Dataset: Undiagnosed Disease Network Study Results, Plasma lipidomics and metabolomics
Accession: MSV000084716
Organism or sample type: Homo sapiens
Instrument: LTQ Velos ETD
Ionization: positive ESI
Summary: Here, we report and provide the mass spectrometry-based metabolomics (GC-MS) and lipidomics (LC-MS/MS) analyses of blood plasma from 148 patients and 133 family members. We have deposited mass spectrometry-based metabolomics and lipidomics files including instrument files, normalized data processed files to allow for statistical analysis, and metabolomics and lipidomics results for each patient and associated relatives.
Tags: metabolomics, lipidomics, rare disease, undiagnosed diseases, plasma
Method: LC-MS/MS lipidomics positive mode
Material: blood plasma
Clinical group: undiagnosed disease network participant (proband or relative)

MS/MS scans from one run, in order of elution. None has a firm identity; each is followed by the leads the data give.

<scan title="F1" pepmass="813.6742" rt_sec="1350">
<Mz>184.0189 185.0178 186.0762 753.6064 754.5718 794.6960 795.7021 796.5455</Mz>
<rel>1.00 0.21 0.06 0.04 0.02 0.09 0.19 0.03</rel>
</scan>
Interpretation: Tentatively the lipid SM 42:3;O2 (C47H91N2O6P, [M+H]+). The selected precursor is its M+2 isotope peak. Estimated probability 0.56.

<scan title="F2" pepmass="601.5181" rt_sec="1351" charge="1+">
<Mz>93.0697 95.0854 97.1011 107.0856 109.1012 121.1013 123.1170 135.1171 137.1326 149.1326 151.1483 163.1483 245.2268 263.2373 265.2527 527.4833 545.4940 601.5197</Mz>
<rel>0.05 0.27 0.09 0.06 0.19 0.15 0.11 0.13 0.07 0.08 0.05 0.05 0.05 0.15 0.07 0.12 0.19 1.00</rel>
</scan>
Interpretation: Tentative composition C39H69O4+. Estimated probability 0.85.
Peak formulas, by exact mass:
- 601.5197: C39H69O4+ (precursor)
- 545.4940: C36H65O3+ (C3H4O lost)
- 527.4833: C36H63O2+ (C3H6O2 lost)
- 265.2527: C18H33O+
- 263.2373: C18H31O+
- 245.2268: C18H29+
- 163.1483: C12H19+
- 151.1483: C11H19+
- 149.1326: C11H17+
- 137.1326: C10H17+
- 135.1171: C10H15+
- 123.1170: C9H15+
- 121.1013: C9H13+
- 109.1012: C8H13+
- 107.0856: C8H11+
- 97.1011: C7H13+
- 95.0854: C7H11+
- 93.0697: C7H9+

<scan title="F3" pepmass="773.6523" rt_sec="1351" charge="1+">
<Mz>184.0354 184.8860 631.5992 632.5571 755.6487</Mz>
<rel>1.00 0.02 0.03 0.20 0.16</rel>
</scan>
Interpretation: Composition C44H90N2O6P+; not identified further. This scan alone may not settle the call.

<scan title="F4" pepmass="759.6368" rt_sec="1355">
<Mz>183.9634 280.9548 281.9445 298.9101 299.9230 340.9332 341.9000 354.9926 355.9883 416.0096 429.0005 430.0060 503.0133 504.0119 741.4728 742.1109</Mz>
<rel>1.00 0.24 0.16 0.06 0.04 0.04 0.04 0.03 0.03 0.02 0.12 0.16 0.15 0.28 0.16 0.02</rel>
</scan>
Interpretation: Tentative composition C43H88N2O6P+. This scan alone may not settle the call. Some main peaks are unassigned, so the spectrum may be mixed.

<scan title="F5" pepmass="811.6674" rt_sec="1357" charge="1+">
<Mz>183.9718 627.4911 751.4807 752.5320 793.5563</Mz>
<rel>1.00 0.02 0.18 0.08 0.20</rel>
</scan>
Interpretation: Tentative composition C47H92N2O6P+. This scan alone may not settle the call. Some main peaks are unassigned, so the spectrum may be mixed.

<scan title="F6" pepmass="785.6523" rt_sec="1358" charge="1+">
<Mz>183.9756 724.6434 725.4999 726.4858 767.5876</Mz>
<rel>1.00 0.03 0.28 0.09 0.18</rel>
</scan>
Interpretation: Tentative composition C45H90N2O6P+.

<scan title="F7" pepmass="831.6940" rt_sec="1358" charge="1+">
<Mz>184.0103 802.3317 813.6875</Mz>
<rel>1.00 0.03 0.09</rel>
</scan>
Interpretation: Tentative composition C47H96N2O7P+. This scan alone may not settle the call.

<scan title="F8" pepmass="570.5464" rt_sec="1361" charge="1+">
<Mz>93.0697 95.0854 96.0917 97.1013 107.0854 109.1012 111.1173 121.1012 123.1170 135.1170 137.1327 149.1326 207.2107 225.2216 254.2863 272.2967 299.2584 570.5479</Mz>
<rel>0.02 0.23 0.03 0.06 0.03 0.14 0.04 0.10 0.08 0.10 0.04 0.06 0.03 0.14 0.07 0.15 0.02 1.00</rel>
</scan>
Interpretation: Tentative composition C35H72NO4+. This scan alone may not settle the call. Estimated probability 0.77.
Peak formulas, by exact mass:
- 570.5479: C35H72NO4+ (precursor)
- 299.2584: C18H35O3+
- 225.2216: C15H29O+
- 207.2107: C15H27+
- 149.1326: C11H17+
- 137.1327: C10H17+
- 135.1170: C10H15+
- 123.1170: C9H15+
- 121.1012: C9H13+
- 111.1173: C8H15+
- 109.1012: C8H13+
- 107.0854: C8H11+
- 97.1013: C7H13+
- 95.0854: C7H11+
- 93.0697: C7H9+

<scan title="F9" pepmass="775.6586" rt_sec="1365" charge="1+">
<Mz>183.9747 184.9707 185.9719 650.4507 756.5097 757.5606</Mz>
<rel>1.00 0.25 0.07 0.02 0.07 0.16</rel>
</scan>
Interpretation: Tentative composition C44H90N2O6P+. The selected precursor is its M+2 isotope peak.

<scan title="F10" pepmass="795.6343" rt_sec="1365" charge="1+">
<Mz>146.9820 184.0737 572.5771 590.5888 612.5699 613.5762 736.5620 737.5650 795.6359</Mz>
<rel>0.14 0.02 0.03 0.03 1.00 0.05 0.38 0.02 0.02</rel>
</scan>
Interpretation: Likely formula C44H89N2O6P ([M+Na]+, ion C44H89N2NaO6P+). Class: Sphingolipids. Estimated probability 0.78.
Peak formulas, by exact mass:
- 795.6359: C44H89N2NaO6P+ (precursor)
- 736.5620: C41H80NNaO6P+ (C3H9N lost)
- 146.9820: C2H5NaO4P+

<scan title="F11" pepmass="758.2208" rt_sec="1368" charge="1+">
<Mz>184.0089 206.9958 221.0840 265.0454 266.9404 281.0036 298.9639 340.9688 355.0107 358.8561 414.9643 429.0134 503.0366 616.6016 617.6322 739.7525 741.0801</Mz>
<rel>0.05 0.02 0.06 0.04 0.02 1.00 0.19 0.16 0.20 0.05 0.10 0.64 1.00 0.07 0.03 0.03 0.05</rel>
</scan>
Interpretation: Reads as siloxane background ion. This scan alone may not settle the call. Estimated probability 0.93.

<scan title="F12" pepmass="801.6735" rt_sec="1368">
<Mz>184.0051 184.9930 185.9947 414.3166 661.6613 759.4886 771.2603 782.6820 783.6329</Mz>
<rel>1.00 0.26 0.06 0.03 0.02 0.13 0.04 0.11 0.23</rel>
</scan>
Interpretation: Tentative composition C46H92N2O6P+. The selected precursor is its M+2 isotope peak.

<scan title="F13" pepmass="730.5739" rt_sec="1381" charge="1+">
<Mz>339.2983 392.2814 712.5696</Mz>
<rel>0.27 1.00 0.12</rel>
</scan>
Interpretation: Composition C41H81NO7P+; not identified further.

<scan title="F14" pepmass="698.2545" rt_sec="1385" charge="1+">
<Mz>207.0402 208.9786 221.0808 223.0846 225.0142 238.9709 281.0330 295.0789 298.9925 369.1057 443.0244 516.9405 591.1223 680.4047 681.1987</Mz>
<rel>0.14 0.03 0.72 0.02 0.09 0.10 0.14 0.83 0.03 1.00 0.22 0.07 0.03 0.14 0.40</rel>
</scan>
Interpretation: Reads as siloxane background ion. This scan alone may not settle the call. Estimated probability 0.93.

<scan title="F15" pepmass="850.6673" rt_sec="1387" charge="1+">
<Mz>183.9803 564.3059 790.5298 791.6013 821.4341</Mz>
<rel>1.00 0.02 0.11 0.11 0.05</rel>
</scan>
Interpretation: Tentative composition C50H93NO7P+. This scan alone may not settle the call. Estimated probability 0.70.
